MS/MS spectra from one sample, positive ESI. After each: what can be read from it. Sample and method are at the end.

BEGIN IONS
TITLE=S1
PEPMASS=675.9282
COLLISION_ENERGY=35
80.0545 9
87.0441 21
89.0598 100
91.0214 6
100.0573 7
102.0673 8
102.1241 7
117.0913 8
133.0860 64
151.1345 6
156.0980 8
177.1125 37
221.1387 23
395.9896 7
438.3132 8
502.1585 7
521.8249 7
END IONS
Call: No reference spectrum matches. No formula scored well. By mass alone: 117.0913 C6H13O2+, 89.0598 C4H9O2+, 87.0441 C4H7O2+. Commonly read as 89.0598 (polyethylene glycol unit), though other structures fit. Elutes at 78 s.

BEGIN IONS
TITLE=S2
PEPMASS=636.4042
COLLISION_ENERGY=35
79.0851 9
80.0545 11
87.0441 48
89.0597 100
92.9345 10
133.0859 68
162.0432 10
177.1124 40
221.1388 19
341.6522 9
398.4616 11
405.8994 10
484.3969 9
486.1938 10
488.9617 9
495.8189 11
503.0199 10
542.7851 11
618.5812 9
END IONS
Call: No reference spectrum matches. Ranked ion formulas (unconfirmed): C35H59NO7P+, score 0.47. By mass alone: 89.0597 C4H9O2+, 87.0441 C4H7O2+. Commonly read as 89.0597 (polyethylene glycol unit), though other structures fit. The spectrum may be mixed. Elutes at 78 s.

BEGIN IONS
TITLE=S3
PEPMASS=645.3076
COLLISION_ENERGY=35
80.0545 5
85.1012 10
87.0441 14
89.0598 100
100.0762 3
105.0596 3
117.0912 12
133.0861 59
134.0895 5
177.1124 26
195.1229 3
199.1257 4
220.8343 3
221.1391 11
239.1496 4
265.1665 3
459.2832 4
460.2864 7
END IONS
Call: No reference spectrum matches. No formula scored well. By mass alone: 117.0912 C6H13O2+, 89.0598 C4H9O2+, 87.0441 C4H7O2+, 85.1012 C6H13+. Commonly read as 89.0598 (polyethylene glycol unit), though other structures fit. Elutes at 78 s.

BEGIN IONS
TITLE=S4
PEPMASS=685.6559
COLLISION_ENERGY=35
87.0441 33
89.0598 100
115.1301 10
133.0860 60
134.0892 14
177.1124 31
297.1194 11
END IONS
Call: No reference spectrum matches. No formula scored well. By mass alone: 89.0598 C4H9O2+, 87.0441 C4H7O2+. Commonly read as 89.0598 (polyethylene glycol unit), though other structures fit. Elutes at 79 s.

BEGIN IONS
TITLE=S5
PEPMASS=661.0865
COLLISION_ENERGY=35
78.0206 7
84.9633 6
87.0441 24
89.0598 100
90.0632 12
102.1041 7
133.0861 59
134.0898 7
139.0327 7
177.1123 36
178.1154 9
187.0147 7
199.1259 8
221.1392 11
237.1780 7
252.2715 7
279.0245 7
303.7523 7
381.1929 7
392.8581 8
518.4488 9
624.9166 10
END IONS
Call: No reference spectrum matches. No formula scored well. By mass alone: 89.0598 C4H9O2+, 87.0441 C4H7O2+. Commonly read as 89.0598 (polyethylene glycol unit), though other structures fit. The spectrum may be mixed. Elutes at 79 s.

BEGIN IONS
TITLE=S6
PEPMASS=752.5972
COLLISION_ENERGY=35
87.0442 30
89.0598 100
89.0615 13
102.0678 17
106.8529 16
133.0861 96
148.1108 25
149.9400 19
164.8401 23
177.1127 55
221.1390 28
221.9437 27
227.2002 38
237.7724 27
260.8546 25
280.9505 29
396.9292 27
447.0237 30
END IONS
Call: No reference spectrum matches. No formula scored well. By mass alone: 89.0598 C4H9O2+, 87.0442 C4H7O2+. Commonly read as 89.0598 (polyethylene glycol unit), though other structures fit. Elutes at 79 s.

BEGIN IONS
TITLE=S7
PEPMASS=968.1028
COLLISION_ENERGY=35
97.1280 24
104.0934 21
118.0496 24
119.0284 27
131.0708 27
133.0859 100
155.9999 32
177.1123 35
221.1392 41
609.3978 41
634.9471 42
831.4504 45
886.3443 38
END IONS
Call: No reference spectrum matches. No formula scored well. By mass alone: 131.0708 C6H11O3+, 118.0496 C4H8NO3+. Elutes at 80 s.

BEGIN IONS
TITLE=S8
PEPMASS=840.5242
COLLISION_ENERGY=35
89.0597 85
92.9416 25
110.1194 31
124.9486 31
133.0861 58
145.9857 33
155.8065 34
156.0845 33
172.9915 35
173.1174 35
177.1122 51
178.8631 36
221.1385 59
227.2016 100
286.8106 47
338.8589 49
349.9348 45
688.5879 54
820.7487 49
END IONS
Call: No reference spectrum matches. No formula scored well. By mass alone: 173.1174 C9H17O3+, 89.0597 C4H9O2+. Commonly read as 89.0597 (polyethylene glycol unit), though other structures fit. Elutes at 80 s.

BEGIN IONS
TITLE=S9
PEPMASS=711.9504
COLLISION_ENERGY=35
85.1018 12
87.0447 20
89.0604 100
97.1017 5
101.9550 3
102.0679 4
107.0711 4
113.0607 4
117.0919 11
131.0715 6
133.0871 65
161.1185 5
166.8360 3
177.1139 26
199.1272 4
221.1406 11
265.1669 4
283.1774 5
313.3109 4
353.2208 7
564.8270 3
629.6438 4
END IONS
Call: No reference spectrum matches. No formula scored well. By mass alone: 87.0447 C4H7O2+, 85.1018 C6H13+. Elutes at 80 s.

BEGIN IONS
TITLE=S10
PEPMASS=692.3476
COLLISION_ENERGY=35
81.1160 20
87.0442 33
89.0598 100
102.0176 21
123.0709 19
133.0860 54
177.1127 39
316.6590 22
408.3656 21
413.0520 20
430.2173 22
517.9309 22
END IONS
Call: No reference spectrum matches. No formula scored well. By mass alone: 89.0598 C4H9O2+, 87.0442 C4H7O2+. Commonly read as 89.0598 (polyethylene glycol unit), though other structures fit. Elutes at 81 s.

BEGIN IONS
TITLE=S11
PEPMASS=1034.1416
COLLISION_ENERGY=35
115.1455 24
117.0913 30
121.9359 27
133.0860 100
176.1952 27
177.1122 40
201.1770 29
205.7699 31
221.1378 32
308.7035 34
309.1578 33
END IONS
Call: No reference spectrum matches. No formula scored well. By mass alone: 117.0913 C6H13O2+. Elutes at 81 s.

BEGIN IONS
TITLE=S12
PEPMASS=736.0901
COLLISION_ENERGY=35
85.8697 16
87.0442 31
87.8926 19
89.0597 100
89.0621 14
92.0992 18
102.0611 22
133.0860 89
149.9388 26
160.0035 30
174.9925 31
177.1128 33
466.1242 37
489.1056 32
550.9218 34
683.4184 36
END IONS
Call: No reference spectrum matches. No formula scored well. By mass alone: 89.0597 C4H9O2+, 87.0442 C4H7O2+. Commonly read as 89.0597 (polyethylene glycol unit), though other structures fit. The spectrum may be mixed. Elutes at 81 s.

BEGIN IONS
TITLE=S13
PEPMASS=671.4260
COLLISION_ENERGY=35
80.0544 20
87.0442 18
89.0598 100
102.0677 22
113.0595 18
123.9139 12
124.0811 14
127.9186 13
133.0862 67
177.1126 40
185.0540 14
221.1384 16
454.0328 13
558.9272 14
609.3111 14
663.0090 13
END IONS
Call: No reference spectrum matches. No formula scored well. By mass alone: 113.0595 C6H9O2+, 89.0598 C4H9O2+, 87.0442 C4H7O2+. Commonly read as 89.0598 (polyethylene glycol unit), though other structures fit. The spectrum may be mixed. Elutes at 82 s.

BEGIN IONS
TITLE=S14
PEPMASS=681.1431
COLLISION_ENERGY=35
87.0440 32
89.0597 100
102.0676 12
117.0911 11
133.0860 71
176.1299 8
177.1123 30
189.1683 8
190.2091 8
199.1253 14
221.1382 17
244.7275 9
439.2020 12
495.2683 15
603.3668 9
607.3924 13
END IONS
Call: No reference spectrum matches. No formula scored well. By mass alone: 117.0911 C6H13O2+, 89.0597 C4H9O2+, 87.0440 C4H7O2+. Commonly read as 89.0597 (polyethylene glycol unit), though other structures fit. Elutes at 83 s.

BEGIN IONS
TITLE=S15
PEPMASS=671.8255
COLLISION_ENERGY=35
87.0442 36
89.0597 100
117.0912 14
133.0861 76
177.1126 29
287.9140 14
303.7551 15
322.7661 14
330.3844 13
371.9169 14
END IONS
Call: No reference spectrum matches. No formula scored well. By mass alone: 117.0912 C6H13O2+, 89.0597 C4H9O2+, 87.0442 C4H7O2+. Commonly read as 89.0597 (polyethylene glycol unit), though other structures fit. Elutes at 83 s.

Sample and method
Organism or sample type: Homo sapiens
MS platform: Obitrap ID-X Tribrid
Run details: material: tibial bone; method: reversed-phase C18, positive ESI, lipidomics; time: 219 days post-mortem; clinical group: deceased body donor; decomposition stage: Skeletonised
Data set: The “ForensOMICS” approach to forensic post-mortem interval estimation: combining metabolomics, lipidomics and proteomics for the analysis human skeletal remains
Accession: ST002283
